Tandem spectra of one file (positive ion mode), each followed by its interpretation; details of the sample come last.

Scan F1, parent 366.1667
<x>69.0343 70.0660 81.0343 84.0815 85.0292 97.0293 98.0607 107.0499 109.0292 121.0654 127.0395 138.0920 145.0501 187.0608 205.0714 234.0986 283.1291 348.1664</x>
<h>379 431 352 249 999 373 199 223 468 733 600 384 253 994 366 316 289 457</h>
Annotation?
Tentative composition C17H24N3O6+. This scan alone may not settle the call. Observed at 1.4 min.
Peaks:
  234.0986: C9H16NO6+
  205.0714: C8H13O6+
  187.0608: C8H11O5+
  145.0501: C6H9O4+
  138.0920: C8H12NO+
  127.0395: C6H7O3+
  121.0654: C8H9O+
  109.0292: C6H5O2+
  107.0499: C7H7O+
  98.0607: C5H8NO+
  97.0293: C5H5O2+
  85.0292: C4H5O2+
  84.0815: C5H10N+
  81.0343: C5H5O+
  70.0660: C4H8N+
  69.0343: C4H5O+

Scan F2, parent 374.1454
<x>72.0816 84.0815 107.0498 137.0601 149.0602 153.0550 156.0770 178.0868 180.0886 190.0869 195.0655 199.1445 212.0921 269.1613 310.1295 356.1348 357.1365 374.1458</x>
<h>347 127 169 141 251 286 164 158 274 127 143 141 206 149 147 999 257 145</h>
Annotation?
Ion C16H24NO9+, likely [M+H]+ of C16H23NO9; structure open. Observed at 1.4 min.

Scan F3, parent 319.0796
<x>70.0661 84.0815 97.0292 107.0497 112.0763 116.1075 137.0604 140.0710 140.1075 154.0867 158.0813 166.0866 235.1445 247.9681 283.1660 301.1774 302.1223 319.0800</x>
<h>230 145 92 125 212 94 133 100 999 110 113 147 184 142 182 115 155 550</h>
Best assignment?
Small ions: 154.0867 C8H12NO2+, 140.1075 C8H14NO+, 140.0710 C7H10NO2+, 137.0604 C8H9O2+, 116.1075 C6H14NO+, 112.0763 C6H10NO+, 107.0497 C7H7O+, 97.0292 C5H5O2+, 84.0815 C5H10N+. No confident formula. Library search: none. Observed at 1.4 min.

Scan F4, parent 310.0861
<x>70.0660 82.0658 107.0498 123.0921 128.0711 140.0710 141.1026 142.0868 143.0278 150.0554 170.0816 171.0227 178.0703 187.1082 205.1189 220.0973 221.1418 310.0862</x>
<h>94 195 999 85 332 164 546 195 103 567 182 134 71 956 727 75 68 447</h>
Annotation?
Ion C13H16N3O4S+, likely [M+H]+ of C13H15N3O4S; structure open. This scan alone may not settle the call. Observed at 1.4 min.
Peaks:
  310.0862: precursor
  220.0973: C12H14NO3+ loss of CH2N2OS
  178.0703: C10H12NS+
  171.0227: C6H7N2O2S+
  170.0816: C8H12NO3+
  150.0554: C8H8NO2+
  143.0278: C5H7N2OS+
  142.0868: C7H12NO2+
  141.1026: C7H13N2O+
  140.0710: C7H10NO2+
  128.0711: C6H10NO2+
  123.0921: C7H11N2+
  107.0498: C7H7O+
  82.0658: C5H8N+
  70.0660: C4H8N+

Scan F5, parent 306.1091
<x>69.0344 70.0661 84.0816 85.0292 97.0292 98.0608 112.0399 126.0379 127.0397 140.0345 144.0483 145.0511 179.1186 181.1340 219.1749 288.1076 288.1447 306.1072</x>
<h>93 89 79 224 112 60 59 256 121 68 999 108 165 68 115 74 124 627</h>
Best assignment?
Small ions: 112.0399 C5H6NO2+, 98.0608 C5H8NO+, 97.0292 C5H5O2+, 85.0292 C4H5O2+, 84.0816 C5H10N+. No confident formula. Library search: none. Observed at 1.4 min.

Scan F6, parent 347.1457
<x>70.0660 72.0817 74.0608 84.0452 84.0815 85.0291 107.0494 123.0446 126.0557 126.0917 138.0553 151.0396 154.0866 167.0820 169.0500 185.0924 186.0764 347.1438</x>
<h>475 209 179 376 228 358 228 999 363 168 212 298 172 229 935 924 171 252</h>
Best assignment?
Mass differences fit C6H10O5 to 185.0924, C6H12O6 to 167.0820. Small ions: 167.0820 C8H11N2O2+, 154.0866 C8H12NO2+, 138.0553 C7H8NO2+, 126.0917 C7H12NO+, 126.0557 C6H8NO2+, 123.0446 C7H7O2+, 107.0494 C7H7O+, 85.0291 C4H5O2+, 84.0815 C5H10N+, 84.0452 C4H6NO+, 74.0608 C3H8NO+. No confident formula. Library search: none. Observed at 1.4 min.

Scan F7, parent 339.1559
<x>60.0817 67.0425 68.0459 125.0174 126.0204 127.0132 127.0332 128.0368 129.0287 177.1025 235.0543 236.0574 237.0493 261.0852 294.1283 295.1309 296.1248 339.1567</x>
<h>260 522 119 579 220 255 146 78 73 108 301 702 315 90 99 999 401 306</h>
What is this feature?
Mass differences fit C6H10O5 to 177.1025. No confident formula. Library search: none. Observed at 1.4 min.

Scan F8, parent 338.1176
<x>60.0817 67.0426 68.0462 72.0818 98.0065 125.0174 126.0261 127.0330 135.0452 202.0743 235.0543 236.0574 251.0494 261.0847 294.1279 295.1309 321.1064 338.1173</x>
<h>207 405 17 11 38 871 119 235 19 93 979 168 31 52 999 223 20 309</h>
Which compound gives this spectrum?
Mass differences fit CO2 to 294.1279. Formula candidates: C15H20N3O4S+ 0.59. Top candidate: [M+H]+ of C15H19N3O4S. If C15H20N3O4S+: peaks explained: 294.1279 C14H20N3O2S+, 235.0543 C11H11N2O2S+, 127.0330 C5H7N2S+, 125.0174 C5H5N2S+, 60.0817 C3H10N+. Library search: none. Observed at 1.4 min.

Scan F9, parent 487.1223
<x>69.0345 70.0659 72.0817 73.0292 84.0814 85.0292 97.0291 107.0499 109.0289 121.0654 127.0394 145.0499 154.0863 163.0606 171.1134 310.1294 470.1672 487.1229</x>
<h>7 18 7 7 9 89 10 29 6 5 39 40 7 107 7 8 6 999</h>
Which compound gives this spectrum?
Small ions: 171.1134 C8H15N2O2+, 127.0394 C6H7O3+, 109.0289 C6H5O2+, 107.0499 C7H7O+, 97.0291 C5H5O2+, 85.0292 C4H5O2+, 84.0814 C5H10N+, 73.0292 C3H5O2+, 70.0659 C4H8N+. No confident formula. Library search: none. Observed at 1.5 min.

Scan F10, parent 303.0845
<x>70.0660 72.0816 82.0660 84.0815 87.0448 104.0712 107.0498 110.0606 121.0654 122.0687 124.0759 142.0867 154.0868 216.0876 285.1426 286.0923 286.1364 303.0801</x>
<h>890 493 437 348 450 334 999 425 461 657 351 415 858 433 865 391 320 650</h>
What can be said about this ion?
Small ions: 154.0868 C8H12NO2+, 142.0867 C7H12NO2+, 124.0759 C7H10NO+, 121.0654 C8H9O+, 110.0606 C6H8NO+, 107.0498 C7H7O+, 104.0712 C4H10NO2+, 87.0448 C4H7O2+, 84.0815 C5H10N+, 82.0660 C5H8N+, 72.0816 C4H10N+, 70.0660 C4H8N+. No confident formula. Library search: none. Observed at 1.4 min.

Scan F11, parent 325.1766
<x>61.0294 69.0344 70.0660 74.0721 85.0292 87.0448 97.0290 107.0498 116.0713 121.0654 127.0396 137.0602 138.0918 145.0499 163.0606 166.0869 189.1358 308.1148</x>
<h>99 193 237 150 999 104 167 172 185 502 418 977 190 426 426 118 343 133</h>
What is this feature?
Formula candidates: C16H25N2O5+ 0.87. Top candidate: [M+H]+ of C16H24N2O5. If C16H25N2O5+: fragment formulas: 166.0869 C9H12NO2+, 163.0606 C6H11O5+, 145.0499 C6H9O4+, 138.0918 C8H12NO+, 137.0602 C8H9O2+, 127.0396 C6H7O3+, 121.0654 C8H9O+, 116.0713 C5H10NO2+, 107.0498 C7H7O+, 97.0290 C5H5O2+, 87.0448 C4H7O2+, 85.0292 C4H5O2+, 70.0660 C4H8N+, 69.0344 C4H5O+, 61.0294 C2H5O2+. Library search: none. Observed at 1.4 min.

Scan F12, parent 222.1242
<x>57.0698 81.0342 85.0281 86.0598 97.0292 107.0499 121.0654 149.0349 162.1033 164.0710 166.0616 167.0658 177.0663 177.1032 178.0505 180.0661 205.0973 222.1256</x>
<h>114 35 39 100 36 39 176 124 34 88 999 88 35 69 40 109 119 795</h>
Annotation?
Tentative composition C11H16N3O2+. Observed at 1.4 min.
Peaks:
  222.1256: precursor
  205.0973: C11H13N2O2+ loss of NH3
  177.1032: C10H13N2O+ loss of CH3NO
  166.0616: C7H8N3O2+ loss of C4H8
  164.0710: C9H10NO2+ loss of C2H6N2
  149.0349: C7H5N2O2+ loss of C4H11N
  121.0654: C8H9O+
  86.0598: C4H8NO+
  57.0698: C4H9+

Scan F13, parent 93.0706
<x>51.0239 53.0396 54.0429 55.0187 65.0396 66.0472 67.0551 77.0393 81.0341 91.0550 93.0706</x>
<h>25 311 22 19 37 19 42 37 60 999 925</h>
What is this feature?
Small ions: 91.0550 C7H7+. No confident formula. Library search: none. Observed at 1.4 min.

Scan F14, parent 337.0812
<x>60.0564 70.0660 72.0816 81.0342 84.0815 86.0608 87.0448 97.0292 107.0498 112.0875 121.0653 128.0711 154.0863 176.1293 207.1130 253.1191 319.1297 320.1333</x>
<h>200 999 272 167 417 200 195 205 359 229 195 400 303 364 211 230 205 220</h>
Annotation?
Small ions: 128.0711 C6H10NO2+, 121.0653 C8H9O+, 112.0875 C5H10N3+, 107.0498 C7H7O+, 97.0292 C5H5O2+, 87.0448 C4H7O2+, 86.0608 C4H8NO+, 84.0815 C5H10N+, 81.0342 C5H5O+, 72.0816 C4H10N+, 70.0660 C4H8N+. No confident formula. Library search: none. Observed at 1.4 min.

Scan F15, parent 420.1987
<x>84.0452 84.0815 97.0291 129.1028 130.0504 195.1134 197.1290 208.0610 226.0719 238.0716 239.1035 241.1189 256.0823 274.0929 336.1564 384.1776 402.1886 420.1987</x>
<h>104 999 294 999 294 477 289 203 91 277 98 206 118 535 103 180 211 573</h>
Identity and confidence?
Tentative composition C17H30N3O9+. Class: Carboxylic acids and derivatives. Observed at 1.4 min.
Peaks:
  420.1987: precursor
  402.1886: C17H28N3O8+ loss of H2O
  384.1776: C17H26N3O7+ loss of 2 H2O
  336.1564: C16H22N3O5+ loss of CH8O4
  274.0929: C11H16NO7+
  256.0823: C11H14NO6+
  241.1189: C11H17N2O4+
  239.1035: C11H15N2O4+
  226.0719: C10H12NO5+
  208.0610: C10H10NO4+
  197.1290: C10H17N2O2+
  195.1134: C10H15N2O2+
  130.0504: C5H8NO3+
  129.1028: C6H13N2O+
  97.0291: C5H5O2+
  84.0815: C5H10N+
  84.0452: C4H6NO+

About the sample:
Sample origin: Cyrtopodium glutiniferum
Mass spectrometer: Q Exactive Plus
Preparation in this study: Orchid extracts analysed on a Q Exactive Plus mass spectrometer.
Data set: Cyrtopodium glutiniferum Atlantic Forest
